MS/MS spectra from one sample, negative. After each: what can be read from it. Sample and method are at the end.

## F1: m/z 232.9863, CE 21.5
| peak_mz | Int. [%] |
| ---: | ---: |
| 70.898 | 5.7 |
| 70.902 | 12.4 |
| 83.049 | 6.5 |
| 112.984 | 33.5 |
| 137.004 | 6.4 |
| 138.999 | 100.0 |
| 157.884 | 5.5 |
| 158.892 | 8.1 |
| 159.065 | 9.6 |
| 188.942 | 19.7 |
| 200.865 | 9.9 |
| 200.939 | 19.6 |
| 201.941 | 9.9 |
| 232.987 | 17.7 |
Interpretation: Likely inorganic or metal-containing ion. (p = 0.80) The spectrum may be mixed. Retention 29.2 min.

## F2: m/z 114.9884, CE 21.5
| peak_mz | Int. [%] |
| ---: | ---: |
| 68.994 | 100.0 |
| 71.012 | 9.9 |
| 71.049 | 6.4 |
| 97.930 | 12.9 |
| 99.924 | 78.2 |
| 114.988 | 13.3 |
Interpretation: Likely inorganic or metal-containing ion. This scan alone may not settle the call. (p = 0.78) The spectrum may be mixed. Retention 29.3 min.

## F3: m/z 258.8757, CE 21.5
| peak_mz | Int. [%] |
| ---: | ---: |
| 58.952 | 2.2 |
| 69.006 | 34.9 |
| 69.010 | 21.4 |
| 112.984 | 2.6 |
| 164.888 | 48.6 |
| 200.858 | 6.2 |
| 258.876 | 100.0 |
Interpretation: Likely inorganic or metal-containing ion. This scan alone may not settle the call. (p = 0.78). Retention 29.3 min.

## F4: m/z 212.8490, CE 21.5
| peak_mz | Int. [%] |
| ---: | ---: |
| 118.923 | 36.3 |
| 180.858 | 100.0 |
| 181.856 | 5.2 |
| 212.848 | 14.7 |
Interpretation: Likely inorganic or metal-containing ion. (p = 0.80) The spectrum may be mixed. Retention 29.3 min.

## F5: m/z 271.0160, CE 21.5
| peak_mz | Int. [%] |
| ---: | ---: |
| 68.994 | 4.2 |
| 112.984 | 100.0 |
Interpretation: Likely inorganic or metal-containing ion. (p = 0.80). Retention 29.3 min.

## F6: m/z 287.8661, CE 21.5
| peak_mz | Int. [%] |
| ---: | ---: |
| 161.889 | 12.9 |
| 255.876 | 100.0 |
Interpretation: Likely inorganic or metal-containing ion. This scan alone may not settle the call. (p = 0.78). Retention 29.3 min.

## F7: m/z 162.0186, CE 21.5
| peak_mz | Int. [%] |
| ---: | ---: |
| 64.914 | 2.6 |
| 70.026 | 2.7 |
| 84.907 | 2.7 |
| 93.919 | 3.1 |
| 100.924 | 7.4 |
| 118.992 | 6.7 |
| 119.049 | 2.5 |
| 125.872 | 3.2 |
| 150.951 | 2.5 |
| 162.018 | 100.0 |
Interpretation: Likely inorganic or metal-containing ion. This scan alone may not settle the call. (p = 0.78). Retention 29.3 min.

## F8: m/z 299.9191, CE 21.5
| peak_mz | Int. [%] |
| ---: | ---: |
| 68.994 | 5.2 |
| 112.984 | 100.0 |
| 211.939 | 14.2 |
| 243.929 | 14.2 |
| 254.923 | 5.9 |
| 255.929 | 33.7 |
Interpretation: Likely inorganic or metal-containing ion. (p = 0.80). Retention 29.4 min.

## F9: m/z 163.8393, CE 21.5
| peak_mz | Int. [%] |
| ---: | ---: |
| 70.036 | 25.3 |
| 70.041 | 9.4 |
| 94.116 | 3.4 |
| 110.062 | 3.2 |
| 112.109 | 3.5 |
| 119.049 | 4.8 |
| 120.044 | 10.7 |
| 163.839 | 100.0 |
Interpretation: Likely inorganic or metal-containing ion. This scan alone may not settle the call. (p = 0.78). Retention 29.4 min.

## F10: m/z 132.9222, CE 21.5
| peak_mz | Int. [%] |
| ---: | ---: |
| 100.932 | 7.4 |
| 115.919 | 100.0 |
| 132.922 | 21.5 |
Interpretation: Likely inorganic or metal-containing ion. This scan alone may not settle the call. (p = 0.78). Retention 29.4 min.

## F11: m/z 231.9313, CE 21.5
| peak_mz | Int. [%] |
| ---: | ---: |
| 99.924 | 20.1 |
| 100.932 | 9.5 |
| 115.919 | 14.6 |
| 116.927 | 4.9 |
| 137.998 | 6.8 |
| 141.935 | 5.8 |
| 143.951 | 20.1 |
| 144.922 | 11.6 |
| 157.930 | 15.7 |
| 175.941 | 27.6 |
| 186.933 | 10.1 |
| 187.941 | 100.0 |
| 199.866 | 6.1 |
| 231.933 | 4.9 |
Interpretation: Likely inorganic or metal-containing ion. (p = 0.80). Retention 29.4 min.

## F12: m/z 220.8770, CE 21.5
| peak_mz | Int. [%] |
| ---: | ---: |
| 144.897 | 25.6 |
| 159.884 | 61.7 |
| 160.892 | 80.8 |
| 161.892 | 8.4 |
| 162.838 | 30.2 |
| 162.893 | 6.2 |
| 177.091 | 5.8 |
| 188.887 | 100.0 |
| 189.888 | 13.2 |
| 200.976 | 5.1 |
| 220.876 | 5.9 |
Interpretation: Likely inorganic or metal-containing ion. (p = 0.80). Retention 29.4 min.

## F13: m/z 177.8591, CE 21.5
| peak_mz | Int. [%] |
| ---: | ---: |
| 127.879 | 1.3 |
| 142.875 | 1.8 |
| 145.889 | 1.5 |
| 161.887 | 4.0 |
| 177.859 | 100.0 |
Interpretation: Likely inorganic or metal-containing ion. (p = 0.65). Retention 29.4 min.

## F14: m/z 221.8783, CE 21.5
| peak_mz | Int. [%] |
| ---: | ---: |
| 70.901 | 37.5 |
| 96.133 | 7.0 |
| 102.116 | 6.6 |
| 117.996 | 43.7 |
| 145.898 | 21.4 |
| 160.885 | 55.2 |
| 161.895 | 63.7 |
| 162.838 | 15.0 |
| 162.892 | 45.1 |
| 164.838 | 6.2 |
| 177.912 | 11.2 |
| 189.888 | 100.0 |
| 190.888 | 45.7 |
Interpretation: Likely inorganic or metal-containing ion. (p = 0.80). Retention 29.4 min.

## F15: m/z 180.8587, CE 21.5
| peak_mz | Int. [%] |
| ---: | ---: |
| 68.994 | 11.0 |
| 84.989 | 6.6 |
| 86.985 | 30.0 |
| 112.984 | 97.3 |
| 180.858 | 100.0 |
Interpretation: Likely inorganic or metal-containing ion. (p = 0.80) The spectrum may be mixed. Retention 29.5 min.

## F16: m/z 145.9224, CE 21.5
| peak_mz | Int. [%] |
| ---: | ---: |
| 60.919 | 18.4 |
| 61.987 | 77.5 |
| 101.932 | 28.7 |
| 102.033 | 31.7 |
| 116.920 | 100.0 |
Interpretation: Likely inorganic or metal-containing ion. (p = 0.80). Retention 29.5 min.

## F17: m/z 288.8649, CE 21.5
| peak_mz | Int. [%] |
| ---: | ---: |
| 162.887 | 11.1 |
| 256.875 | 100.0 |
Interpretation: Likely inorganic or metal-containing ion. (p = 0.65). Retention 29.5 min.

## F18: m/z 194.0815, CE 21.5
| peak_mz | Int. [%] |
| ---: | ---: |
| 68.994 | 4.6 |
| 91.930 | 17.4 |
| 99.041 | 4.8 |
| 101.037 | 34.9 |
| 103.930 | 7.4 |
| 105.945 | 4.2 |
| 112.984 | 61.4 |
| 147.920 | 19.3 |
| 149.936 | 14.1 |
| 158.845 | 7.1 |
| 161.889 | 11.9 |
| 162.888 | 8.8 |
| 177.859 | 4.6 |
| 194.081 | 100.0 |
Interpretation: Likely inorganic or metal-containing ion. This scan alone may not settle the call. (p = 0.78) The spectrum may be mixed. Retention 29.5 min.

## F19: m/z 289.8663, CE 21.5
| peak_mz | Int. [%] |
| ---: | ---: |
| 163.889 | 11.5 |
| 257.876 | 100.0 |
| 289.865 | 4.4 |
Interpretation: Likely inorganic or metal-containing ion. This scan alone may not settle the call. (p = 0.78). Retention 29.5 min.

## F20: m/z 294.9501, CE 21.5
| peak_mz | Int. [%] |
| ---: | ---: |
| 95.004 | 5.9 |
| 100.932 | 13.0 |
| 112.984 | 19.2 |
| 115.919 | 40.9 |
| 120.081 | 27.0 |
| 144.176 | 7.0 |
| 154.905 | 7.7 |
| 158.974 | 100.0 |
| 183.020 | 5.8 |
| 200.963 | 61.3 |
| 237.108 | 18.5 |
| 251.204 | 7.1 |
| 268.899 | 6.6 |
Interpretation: Likely inorganic or metal-containing ion. (p = 0.80). Retention 29.5 min.

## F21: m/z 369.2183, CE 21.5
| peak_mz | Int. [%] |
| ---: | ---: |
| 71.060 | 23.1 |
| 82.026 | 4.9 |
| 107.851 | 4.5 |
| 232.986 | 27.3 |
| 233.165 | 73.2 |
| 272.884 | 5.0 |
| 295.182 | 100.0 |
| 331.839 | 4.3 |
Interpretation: Formula candidates: C22H29N2O3- 0.80. The first would be C22H30N2O3 as [M-H]-. If C22H29N2O3-: fragments: 295.182 C19H23N2O-, 233.165 C14H21N2O-. Retention 29.5 min.

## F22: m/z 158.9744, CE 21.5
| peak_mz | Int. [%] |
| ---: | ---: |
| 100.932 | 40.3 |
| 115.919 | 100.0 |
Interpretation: Likely inorganic or metal-containing ion. (p = 0.80). Retention 29.5 min.

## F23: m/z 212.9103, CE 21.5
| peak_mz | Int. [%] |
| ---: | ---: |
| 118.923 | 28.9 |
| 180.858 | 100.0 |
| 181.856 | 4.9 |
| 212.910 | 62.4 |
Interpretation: Likely inorganic or metal-containing ion. (p = 0.80) The spectrum may be mixed. Retention 29.5 min.

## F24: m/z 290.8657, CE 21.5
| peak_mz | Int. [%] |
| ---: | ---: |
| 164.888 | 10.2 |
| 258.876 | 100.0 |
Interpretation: Likely inorganic or metal-containing ion. This scan alone may not settle the call. (p = 0.78). Retention 29.5 min.

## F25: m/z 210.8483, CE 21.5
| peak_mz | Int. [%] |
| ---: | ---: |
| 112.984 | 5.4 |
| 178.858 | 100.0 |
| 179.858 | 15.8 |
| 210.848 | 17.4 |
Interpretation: Likely inorganic or metal-containing ion. (p = 0.80). Retention 29.5 min.

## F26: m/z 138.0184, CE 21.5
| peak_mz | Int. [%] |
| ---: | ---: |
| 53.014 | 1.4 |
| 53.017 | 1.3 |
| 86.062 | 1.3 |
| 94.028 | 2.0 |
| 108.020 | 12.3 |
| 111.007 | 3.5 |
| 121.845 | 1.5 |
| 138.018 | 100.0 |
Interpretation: Likely inorganic or metal-containing ion. This scan alone may not settle the call. (p = 0.78). Retention 29.5 min.

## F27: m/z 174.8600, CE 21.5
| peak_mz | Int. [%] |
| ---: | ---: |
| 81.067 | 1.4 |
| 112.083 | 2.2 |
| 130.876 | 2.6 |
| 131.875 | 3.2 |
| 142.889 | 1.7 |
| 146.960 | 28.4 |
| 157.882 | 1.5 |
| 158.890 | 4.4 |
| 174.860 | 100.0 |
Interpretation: Likely inorganic or metal-containing ion. (p = 0.80) The spectrum may be mixed. Retention 29.5 min.

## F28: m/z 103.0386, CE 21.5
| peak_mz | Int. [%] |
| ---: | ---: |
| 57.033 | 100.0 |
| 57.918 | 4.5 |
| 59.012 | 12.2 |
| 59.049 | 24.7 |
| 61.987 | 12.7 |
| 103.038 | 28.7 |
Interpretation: Neutral losses: CO2 to 59.049, CH2O2 to 57.033. Retention 29.5 min.

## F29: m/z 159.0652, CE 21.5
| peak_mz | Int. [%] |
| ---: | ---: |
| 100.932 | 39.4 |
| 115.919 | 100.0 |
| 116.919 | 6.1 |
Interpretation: Likely inorganic or metal-containing ion. (p = 0.80) The spectrum may be mixed. Retention 29.5 min.

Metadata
Organism: Solanum lycopersicum
Instrument: Thermo Q Exactive Plus Orbitrap
Run details: material: roots; strain: Moneymaker; method: C30 reversed phase, negative mode; extract: isopropanol/chloroform/methanol lipid extraction; treatment: hypoxia (48 h waterlogging); chromatography: Reversed phase; Thermo Accucore C30 (150 x 2.1mm,2.6um)
Dataset: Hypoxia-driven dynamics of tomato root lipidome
